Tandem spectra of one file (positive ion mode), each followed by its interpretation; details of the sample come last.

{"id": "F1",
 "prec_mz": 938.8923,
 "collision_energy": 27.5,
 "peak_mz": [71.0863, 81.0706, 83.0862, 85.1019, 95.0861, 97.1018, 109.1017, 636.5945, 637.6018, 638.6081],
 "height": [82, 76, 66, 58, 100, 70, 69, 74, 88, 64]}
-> Small ions: 109.1017 C8H13+, 97.1018 C7H13+, 95.0861 C7H11+, 85.1019 C6H13+, 83.0862 C6H11+, 81.0706 C6H9+, 71.0863 C5H11+. RT = 1484 s

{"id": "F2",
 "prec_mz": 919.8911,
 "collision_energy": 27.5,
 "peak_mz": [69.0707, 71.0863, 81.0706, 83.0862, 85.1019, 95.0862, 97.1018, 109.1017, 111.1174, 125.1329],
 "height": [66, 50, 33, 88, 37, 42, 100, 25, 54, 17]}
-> Small ions: 125.1329 C9H17+, 111.1174 C8H15+, 109.1017 C8H13+, 97.1018 C7H13+, 95.0862 C7H11+, 85.1019 C6H13+, 83.0862 C6H11+, 81.0706 C6H9+, 71.0863 C5H11+, 69.0707 C5H9+. RT = 1483 s

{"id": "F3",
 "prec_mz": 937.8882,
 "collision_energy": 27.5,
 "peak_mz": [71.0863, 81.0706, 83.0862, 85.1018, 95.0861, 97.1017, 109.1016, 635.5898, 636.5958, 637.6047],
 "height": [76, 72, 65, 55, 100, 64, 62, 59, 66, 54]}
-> Best ion formula, uncertain: C58H117N2O6+. Another ion of the same compound would help confirm this. RT = 1486 s.
Peak formulas, by exact mass: 71.0863 C5H11+; 81.0706 C6H9+; 83.0862 C6H11+; 85.1018 C6H13+; 95.0861 C7H11+; 97.1017 C7H13+; 109.1016 C8H13+; 636.5958 C40H78NO4+

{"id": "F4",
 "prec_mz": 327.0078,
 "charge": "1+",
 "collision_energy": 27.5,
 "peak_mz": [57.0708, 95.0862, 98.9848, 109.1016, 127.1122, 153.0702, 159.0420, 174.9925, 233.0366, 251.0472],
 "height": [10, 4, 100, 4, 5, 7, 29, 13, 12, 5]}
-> Best ion formula, uncertain: C9H19Cl3O4P+. The spectrum may be mixed. RT = 1485 s

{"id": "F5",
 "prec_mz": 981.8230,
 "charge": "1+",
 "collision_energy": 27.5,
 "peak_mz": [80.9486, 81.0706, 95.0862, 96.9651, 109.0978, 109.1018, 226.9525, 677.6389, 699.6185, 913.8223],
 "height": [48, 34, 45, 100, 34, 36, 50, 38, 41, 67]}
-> Composition C61H114KO6+; not identified further. Another ion of the same compound would help confirm this. RT = 1485 s

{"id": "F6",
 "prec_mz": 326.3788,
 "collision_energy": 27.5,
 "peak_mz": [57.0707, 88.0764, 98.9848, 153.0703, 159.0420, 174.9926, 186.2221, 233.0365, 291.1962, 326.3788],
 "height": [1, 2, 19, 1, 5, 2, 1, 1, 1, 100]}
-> Best ion formula, uncertain: C22H48N+. RT = 1482 s

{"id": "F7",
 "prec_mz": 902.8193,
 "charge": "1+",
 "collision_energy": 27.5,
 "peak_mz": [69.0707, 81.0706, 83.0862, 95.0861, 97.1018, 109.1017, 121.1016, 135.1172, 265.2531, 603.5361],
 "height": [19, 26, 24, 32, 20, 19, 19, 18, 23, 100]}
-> Best ion formula, uncertain: C55H109NNaO6+. Another ion of the same compound would help confirm this. RT = 1481 s.
Peak formulas, by exact mass: 69.0707 C5H9+; 81.0706 C6H9+; 83.0862 C6H11+; 95.0861 C7H11+; 97.1018 C7H13+; 109.1017 C8H13+; 265.2531 C18H33O+; 603.5361 C37H72NaO4+

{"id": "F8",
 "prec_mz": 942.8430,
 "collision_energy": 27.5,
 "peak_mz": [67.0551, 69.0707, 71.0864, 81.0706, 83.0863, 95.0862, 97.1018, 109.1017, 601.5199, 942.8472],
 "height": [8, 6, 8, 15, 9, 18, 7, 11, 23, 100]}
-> Small ions: 109.1017 C8H13+, 97.1018 C7H13+, 95.0862 C7H11+, 83.0863 C6H11+, 81.0706 C6H9+, 71.0864 C5H11+, 69.0707 C5H9+, 67.0551 C5H7+. RT = 1484 s

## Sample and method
Species: Homo sapiens
Instrument: Thermo Q Exactive Orbitrap
Extract: hexane phase (neutral lipids)
Clinical group: healthy
Material: adipose tissue
Sample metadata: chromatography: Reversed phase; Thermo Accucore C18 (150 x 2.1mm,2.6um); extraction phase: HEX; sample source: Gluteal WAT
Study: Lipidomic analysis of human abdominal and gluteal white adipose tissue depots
